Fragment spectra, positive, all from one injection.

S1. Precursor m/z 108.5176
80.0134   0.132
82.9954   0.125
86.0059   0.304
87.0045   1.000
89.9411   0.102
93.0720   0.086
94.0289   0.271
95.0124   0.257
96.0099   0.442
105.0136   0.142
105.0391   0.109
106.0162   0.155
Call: No confident formula. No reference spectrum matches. Retention time: 8.0 min.

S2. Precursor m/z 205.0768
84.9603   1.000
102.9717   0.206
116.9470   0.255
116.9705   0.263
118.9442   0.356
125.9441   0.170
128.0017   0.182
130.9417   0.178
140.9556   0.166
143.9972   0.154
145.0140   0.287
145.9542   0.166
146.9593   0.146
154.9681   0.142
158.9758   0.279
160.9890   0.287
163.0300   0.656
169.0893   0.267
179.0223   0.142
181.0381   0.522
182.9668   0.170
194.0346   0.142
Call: Neutral losses: C3H6 to 163.0300. No confident formula. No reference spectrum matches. Retention time: 0.3 min.

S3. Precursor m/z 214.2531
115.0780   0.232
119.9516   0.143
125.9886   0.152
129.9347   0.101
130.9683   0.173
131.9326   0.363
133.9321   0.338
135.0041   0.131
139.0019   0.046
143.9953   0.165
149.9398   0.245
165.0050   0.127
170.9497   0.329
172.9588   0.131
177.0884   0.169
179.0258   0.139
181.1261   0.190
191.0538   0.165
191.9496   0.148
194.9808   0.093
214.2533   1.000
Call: Tentative composition C14H32N+. Some main peaks are unassigned, so the spectrum may be mixed. Retention time: 6.4 min.

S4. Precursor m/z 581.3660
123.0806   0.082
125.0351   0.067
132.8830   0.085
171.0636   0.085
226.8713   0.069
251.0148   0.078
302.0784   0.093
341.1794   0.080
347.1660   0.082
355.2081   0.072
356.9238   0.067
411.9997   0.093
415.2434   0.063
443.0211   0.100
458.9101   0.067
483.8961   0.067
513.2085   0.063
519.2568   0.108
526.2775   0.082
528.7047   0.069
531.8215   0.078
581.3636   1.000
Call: Tentative composition C30H54NaO9+. This ion alone may not settle the call. Retention time: 8.1 min.

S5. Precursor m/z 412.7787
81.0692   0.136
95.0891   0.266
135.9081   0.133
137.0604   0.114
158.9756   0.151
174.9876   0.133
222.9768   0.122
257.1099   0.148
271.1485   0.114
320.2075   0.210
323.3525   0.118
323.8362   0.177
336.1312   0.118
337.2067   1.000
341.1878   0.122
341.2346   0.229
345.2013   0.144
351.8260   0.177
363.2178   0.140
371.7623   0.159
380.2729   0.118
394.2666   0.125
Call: No confident formula. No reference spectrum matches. Retention time: 9.0 min.

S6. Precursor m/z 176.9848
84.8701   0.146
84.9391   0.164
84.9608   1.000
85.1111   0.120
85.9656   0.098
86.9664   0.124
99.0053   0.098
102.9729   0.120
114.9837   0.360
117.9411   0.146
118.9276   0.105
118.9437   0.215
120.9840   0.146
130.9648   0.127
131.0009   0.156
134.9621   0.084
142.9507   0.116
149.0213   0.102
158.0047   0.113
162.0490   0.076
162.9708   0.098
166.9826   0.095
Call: Likely inorganic or metal-containing ion. Retention time: 0.4 min.

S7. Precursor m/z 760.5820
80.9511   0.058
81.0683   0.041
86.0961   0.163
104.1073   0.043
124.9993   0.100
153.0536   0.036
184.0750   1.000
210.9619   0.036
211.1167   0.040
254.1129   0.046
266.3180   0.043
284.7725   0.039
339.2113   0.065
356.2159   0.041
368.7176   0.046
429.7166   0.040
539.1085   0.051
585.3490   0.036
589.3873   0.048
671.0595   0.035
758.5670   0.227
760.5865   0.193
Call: Probably PC 34:1, C42H82NO8P, as [M+H]+. Retention time: 8.3 min.
Peak formulas, by exact mass: 86.0961 C5H12N+; 104.1073 C5H14NO+; 124.9993 C2H6O4P+; 184.0750 C12H10NO+; 339.2113 C26H27+; 589.3873 C31H58O8P+; 760.5865 C42H83NO8P+ precursor

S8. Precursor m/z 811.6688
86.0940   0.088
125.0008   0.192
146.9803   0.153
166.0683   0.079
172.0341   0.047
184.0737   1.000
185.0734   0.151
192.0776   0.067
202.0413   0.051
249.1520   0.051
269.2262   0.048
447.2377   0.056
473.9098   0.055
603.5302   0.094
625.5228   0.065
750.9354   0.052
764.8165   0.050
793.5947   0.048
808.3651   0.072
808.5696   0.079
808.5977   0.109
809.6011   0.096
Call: Likely formula C47H91N2O6P ([M+H]+, ion C47H92N2O6P+). Class: Sphingolipids. Retention time: 9.0 min.
Peak formulas, by exact mass: 184.0737 C5H15NO4P+; 192.0776 C7H15NO3P+; 269.2262 C20H29+

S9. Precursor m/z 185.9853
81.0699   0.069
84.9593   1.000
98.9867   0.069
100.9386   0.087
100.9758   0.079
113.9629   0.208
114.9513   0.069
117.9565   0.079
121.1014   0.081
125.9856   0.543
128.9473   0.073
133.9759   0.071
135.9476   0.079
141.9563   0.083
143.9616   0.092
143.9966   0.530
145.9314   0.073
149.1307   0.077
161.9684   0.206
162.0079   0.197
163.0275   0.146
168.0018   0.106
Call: Likely inorganic or metal-containing ion. Retention time: 1.7 min.

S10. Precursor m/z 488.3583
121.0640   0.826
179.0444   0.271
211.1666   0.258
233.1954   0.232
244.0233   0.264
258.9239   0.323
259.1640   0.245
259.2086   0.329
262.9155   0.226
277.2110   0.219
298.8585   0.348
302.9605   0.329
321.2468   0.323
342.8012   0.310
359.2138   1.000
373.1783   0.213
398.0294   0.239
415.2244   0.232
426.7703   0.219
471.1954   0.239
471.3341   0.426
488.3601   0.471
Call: Ion formula C26H50NO7+; adduct and structure open. This scan alone may not settle the call. Some main peaks are unassigned, so the spectrum may be mixed. Retention time: 8.1 min.

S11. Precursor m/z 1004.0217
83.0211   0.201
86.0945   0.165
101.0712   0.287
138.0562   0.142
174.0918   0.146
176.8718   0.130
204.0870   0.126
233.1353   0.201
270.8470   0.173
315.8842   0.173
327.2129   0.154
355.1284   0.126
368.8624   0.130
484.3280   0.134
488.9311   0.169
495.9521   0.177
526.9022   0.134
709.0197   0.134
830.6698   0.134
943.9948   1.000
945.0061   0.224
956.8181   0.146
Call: No confident formula. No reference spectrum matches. Retention time: 7.7 min.

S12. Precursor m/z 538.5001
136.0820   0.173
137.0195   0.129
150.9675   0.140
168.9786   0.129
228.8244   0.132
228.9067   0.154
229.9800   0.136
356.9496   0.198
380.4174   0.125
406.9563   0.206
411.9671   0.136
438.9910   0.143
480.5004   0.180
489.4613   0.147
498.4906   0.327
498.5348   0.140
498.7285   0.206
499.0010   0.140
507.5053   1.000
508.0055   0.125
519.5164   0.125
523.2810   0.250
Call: Likely inorganic or metal-containing ion. Retention time: 3.0 min.

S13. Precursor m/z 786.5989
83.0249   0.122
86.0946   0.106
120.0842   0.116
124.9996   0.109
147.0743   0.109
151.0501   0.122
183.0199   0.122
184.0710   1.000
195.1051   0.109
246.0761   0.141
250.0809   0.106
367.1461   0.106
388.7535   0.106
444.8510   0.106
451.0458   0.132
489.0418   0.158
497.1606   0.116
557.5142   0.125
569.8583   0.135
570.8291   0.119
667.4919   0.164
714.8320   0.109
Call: Tentative composition C44H85NO8P+. Retention time: 7.0 min.

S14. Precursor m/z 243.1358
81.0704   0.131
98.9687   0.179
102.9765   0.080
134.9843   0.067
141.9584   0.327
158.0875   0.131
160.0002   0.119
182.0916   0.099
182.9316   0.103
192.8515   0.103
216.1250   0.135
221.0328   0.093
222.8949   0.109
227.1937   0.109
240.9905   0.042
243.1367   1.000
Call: Neutral losses: HCN to 216.1250. No confident formula. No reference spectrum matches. Retention time: 7.5 min.

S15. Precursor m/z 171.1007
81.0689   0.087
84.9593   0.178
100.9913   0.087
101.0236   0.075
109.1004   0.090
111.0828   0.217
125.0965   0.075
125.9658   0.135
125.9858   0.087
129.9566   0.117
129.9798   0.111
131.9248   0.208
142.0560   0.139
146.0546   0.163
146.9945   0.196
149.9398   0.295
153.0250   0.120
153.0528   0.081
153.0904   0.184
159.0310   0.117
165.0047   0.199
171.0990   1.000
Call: Neutral losses: H2O to 153.0904. No confident formula. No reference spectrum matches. Retention time: 2.8 min.

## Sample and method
Mass spectrometer: maXis 4G
Run type: blank
Title: Nobel twin study blood plasma
MassIVE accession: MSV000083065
